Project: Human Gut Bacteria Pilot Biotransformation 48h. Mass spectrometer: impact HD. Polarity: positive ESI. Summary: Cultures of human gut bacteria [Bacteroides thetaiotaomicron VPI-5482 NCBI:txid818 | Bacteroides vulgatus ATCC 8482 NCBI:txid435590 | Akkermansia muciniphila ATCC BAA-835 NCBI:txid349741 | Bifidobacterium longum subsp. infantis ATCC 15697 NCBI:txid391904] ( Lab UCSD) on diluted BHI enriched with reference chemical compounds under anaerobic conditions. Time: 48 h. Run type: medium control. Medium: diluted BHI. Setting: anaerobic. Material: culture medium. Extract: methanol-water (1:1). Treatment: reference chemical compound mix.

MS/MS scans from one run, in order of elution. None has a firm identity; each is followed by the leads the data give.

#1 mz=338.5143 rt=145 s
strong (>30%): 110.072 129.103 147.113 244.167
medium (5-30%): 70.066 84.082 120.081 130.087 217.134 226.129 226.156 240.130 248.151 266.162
Fragments with one fitting formula: 129.103 C6H13N2O+, 84.082 C5H10N+, 70.066 C4H8N+.

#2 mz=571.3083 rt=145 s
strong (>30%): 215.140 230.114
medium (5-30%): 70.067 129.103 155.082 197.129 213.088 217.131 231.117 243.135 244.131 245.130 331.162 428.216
Tentative composition C25H43N6O9+. (p = 0.57).
Possible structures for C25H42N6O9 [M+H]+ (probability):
CCC(C)C(NC(=O)C(N)CCC(=O)O)C(=O)NC(C(=O)N1CCCC1C(=O)NC(CC(N)=O)C(=O)O)C(C)C: 29%
other: 71%

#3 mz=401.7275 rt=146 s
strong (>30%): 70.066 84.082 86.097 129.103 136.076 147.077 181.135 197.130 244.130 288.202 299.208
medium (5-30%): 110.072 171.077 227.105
Fragments with one fitting formula: 136.076 C8H10NO+, 129.103 C6H13N2O+, 86.097 C5H12N+.

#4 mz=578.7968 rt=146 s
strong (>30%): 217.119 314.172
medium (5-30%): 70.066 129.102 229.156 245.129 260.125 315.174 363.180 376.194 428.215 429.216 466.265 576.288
Fragments with one fitting formula: 70.066 C4H8N+.

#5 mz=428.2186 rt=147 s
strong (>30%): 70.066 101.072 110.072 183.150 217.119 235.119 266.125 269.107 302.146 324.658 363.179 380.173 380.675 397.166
Fragments with one fitting formula: 101.072 C4H9N2O+.

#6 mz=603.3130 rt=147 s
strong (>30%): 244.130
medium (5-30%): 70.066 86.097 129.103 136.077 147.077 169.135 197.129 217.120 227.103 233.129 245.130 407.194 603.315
Likely CC(C)C(N)C(=O)N1CCCC1C(=O)NC(Cc1ccc(O)cc1)C(=O)N1CCCC1C(=O)NC(CCC(N)=O)C(=O)O or a close isomer (C29H42N6O8, [M+H]+). Class: Polypeptides. (p = 0.76).
Possible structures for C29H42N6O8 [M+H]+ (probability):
CC(C)C(N)C(=O)N1CCCC1C(=O)NC(Cc1ccc(O)cc1)C(=O)N1CCCC1C(=O)NC(CCC(N)=O)C(=O)O: 76%
other: 24%

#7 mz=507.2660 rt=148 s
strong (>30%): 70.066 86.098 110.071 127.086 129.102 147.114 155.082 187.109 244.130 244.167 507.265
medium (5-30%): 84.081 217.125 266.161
Fragments with one fitting formula: 110.071 C5H8N3+, 86.098 C5H12N+, 70.066 C4H8N+.

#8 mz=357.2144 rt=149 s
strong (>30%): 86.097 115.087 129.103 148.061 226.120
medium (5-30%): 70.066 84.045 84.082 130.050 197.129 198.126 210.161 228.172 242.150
Likely formula C16H28N4O5 ([M+H]+, ion C16H29N4O5+). (p = 0.84)

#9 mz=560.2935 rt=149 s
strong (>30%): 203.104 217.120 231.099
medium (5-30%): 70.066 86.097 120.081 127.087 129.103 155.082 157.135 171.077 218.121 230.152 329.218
Likely formula C24H41N5O10 ([M+H]+, ion C24H42N5O10+). (p = 0.78)

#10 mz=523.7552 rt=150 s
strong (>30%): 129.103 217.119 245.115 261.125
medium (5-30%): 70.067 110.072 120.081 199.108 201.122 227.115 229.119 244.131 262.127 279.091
Fragments with one fitting formula: 120.081 C8H10N+.

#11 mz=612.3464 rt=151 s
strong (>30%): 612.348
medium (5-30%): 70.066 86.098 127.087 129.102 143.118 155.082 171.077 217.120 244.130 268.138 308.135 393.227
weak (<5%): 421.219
Fragments with one fitting formula: 171.077 C7H11N2O3+, 127.087 C6H11N2O+, 70.066 C4H8N+.

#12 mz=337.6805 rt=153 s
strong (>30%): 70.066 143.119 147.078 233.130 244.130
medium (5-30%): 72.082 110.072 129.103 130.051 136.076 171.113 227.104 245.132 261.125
Fragments with one fitting formula: 130.051 C5H8NO3+, 72.082 C4H10N+, 70.066 C4H8N+.

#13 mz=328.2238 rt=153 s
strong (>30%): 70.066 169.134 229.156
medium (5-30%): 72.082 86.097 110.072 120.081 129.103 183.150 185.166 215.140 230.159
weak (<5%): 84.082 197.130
Fragment formulas: 229.156 C11H21N2O3+, 70.066 C4H8N+. [M+H]+ of C16H29N3O4; a weak lead is Diprotin B, CC(C)CC(NC(=O)C1CCCN1C(=O)C(N)C(C)C)C(=O)O or something close to it. (p = 0.52).
Possible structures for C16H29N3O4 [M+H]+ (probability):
Diprotin B, CC(C)CC(NC(=O)C1CCCN1C(=O)C(N)C(C)C)C(=O)O: 30%
CCC(C)C(NC(=O)C1CCCN1C(=O)C(N)C(C)C)C(=O)O: 11%
other: 59%

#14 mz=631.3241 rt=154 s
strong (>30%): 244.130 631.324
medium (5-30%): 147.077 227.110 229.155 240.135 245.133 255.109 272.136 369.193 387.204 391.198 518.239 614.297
Likely formula C26H46N8O8S ([M+H]+, ion C26H47N8O8S+). This scan alone may not settle the call. (p = 0.86)

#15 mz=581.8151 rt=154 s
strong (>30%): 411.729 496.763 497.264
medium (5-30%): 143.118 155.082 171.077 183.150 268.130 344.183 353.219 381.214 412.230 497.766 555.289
Fragments with one fitting formula: 171.077 C7H11N2O3+, 155.082 C7H11N2O2+.
